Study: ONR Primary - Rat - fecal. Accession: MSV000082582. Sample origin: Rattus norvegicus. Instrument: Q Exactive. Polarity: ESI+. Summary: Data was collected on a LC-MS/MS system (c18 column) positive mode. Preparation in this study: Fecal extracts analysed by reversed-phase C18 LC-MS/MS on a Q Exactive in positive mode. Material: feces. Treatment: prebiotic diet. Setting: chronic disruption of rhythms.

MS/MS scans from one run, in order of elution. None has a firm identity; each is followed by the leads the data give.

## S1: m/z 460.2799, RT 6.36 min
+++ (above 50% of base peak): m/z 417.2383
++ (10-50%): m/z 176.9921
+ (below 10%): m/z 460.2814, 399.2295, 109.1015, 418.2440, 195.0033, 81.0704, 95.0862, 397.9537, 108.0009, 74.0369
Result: A weak lead: LPE O-16:1, C21H44NO6P, [M+Na]+.
Peak formulas, by exact mass: 81.0704 = C6H9+; 95.0862 = C7H11+; 109.1015 = C8H13+; 176.9921 = C3H7NaO5P+; 195.0033 = C3H9NaO6P+; 417.2383 = C19H39NaO6P+ (loss of C2H5N); 460.2814 = C21H44NNaO6P+ (precursor)

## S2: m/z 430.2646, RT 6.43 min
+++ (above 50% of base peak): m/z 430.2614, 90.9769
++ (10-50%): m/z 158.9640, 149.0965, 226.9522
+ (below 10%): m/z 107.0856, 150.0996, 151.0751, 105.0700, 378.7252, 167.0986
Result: Low-mass fragments fit 149.0965 C10H13O+, 107.0856 C8H11+, 105.0700 C8H9+.

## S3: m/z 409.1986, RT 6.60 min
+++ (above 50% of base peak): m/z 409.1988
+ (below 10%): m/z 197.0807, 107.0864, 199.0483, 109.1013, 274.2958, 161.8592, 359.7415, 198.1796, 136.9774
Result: Composition C23H30NaO5+; not identified further. Another ion of the same compound would help confirm this.

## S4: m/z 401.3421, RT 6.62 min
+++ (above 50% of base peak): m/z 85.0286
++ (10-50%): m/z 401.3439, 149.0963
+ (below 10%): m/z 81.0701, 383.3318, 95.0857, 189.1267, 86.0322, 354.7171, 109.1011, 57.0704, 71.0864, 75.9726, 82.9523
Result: Best ion formula, uncertain: C27H45O2+. The call may need more than this one scan.
Peak formulas, by exact mass: 57.0704 = C4H9+; 81.0701 = C6H9+; 85.0286 = C4H5O2+; 95.0857 = C7H11+; 109.1011 = C8H13+; 149.0963 = C10H13O+; 189.1267 = C13H17O+; 383.3318 = C27H43O+ (loss of H2O); 401.3439 = C27H45O2+ (precursor)

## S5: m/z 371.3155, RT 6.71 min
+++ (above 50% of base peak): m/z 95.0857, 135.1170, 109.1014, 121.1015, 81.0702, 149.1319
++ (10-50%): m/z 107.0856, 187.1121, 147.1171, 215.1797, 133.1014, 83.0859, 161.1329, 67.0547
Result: Likely formula C22H42O4 ([M+H]+, ion C22H43O4+).
Peak formulas, by exact mass: 67.0547 = C5H7+; 81.0702 = C6H9+; 83.0859 = C6H11+; 95.0857 = C7H11+; 107.0856 = C8H11+; 109.1014 = C8H13+; 121.1015 = C9H13+; 133.1014 = C10H13+; 135.1170 = C10H15+; 147.1171 = C11H15+; 149.1319 = C11H17+; 161.1329 = C12H17+
Possible structures for C22H42O4 [M+H]+ (probability): Docosanedioate, O=C(O)CCCCCCCCCCCCCCCCCCCCC(=O)O (18%); other (82%)

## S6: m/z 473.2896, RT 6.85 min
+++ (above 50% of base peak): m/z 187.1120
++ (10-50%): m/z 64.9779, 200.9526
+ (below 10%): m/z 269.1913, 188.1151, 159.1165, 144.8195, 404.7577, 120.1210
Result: Tentative formulas, best first: C28H41O6+ (48% of fragment height). Top candidate: [M+H]+ of C28H40O6. Assuming C28H41O6+: assigned ions: 269.1913 C19H25O+, 187.1120 C13H15O+.

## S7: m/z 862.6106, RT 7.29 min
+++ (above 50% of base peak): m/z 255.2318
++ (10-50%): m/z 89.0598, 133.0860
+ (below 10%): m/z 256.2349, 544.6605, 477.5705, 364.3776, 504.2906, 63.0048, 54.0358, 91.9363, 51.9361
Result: [M+NH4]+ of C42H84O16; probably CCCCCCCCCCCCCC(=O)OCCOCCOCCOCCOCCOCCOCCOCCOCCOCCOCCOCCOCCOCCO or a near isomer. Likely class: Fatty Acyls.
Peak formulas, by exact mass: 89.0598 = C4H9O2+; 133.0860 = C6H13O3+; 255.2318 = C16H31O2+
Possible structures for C42H84O16 [M+NH4]+ (probability): CCCCCCCCCCCCCC(=O)OCCOCCOCCOCCOCCOCCOCCOCCOCCOCCOCCOCCOCCOCCO (75%); other (25%)

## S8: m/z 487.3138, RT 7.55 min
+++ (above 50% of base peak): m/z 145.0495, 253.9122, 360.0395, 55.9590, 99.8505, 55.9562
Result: Best ion formula, uncertain: C26H44N2NaO5+. Another ion of the same compound would help confirm this.

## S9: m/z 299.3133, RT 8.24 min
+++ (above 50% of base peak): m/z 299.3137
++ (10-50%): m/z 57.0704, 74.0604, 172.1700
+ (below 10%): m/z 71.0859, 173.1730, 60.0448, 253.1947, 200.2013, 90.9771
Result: Low-mass fragments fit 74.0604 C3H8NO+, 71.0859 C5H11+, 60.0448 C2H6NO+, 57.0704 C4H9+.
